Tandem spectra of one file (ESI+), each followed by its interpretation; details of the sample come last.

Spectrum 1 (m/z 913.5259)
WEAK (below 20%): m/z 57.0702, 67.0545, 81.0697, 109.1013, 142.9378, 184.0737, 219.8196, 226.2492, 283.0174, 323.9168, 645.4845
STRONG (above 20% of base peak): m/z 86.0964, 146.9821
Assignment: No formula scored well. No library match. RT 473 s.

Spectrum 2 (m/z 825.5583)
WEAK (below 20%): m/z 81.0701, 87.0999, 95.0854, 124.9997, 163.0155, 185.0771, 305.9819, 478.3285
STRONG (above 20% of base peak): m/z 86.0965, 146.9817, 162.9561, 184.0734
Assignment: No formula scored well. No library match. RT 485 s.

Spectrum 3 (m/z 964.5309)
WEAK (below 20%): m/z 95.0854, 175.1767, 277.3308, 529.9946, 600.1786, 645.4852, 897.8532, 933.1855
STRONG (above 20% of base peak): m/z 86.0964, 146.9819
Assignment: No formula scored well. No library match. RT 522 s.

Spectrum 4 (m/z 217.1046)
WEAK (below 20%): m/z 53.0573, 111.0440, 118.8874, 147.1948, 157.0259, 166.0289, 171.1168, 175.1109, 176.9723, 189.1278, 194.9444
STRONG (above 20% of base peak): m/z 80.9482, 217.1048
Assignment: No formula scored well. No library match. RT 301 s.

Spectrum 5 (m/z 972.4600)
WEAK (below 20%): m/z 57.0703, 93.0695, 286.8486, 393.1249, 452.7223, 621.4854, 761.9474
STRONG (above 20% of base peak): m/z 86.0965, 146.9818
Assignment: No formula scored well. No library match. RT 529 s.

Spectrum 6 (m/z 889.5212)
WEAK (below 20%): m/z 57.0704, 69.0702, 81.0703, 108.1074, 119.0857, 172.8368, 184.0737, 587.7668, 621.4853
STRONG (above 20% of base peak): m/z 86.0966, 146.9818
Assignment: No formula scored well. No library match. RT 532 s.

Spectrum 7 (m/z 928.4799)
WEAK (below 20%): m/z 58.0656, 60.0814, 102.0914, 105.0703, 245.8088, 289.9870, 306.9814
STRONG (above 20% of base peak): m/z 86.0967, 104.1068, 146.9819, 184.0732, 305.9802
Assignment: No formula scored well. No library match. RT 512 s.

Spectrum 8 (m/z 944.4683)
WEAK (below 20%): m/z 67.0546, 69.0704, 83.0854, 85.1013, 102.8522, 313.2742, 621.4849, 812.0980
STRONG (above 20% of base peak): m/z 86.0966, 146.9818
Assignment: No formula scored well. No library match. RT 534 s.

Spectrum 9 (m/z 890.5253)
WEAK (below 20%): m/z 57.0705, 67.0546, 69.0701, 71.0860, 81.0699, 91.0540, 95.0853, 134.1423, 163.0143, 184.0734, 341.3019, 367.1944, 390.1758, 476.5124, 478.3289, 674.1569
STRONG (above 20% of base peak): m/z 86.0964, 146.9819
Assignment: No formula scored well. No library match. RT 469 s.

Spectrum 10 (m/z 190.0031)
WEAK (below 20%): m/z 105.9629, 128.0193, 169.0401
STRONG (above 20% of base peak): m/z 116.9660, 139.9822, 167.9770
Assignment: Reads as inorganic or metal-containing ion. RT 189 s.

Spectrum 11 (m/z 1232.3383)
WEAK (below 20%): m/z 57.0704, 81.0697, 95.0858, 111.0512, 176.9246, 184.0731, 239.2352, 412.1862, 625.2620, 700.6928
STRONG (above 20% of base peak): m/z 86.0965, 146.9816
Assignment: No formula scored well. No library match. RT 516 s.

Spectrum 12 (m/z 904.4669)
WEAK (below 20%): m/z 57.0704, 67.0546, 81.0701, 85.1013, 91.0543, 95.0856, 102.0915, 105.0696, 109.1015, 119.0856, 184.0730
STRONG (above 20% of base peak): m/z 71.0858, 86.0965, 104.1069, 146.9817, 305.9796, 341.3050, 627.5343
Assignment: Tentative composition C44H62N11O10+. The call may need more than this one scan. RT 526 s.
Peaks:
- 57.0704 = C4H9+
- 67.0546 = C5H7+
- 71.0858 = C5H11+
- 81.0701 = C6H9+
- 85.1013 = C6H13+
- 86.0965 = C5H12N+
- 91.0543 = C7H7+
- 95.0856 = C7H11+
- 102.0915 = C5H12NO+
- 104.1069 = C5H14NO+
- 105.0696 = C8H9+
- 109.1015 = C8H13+
- 119.0856 = C9H11+
- 341.3050 = C21H41O3+
Possible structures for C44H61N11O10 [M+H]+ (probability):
- [des-Arg(9)]-bradykinin, N=C(N)NCCCC(N)C(=O)N1CCCC1C(=O)N1CCCC1C(=O)NCC(=O)NC(Cc1ccccc1)C(=O)NC(CO)C(=O)N1CCCC1C(=O)NC(Cc1ccccc1)C(=O)O, p=21%
- something else, p=79%

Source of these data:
Run details: blank injection
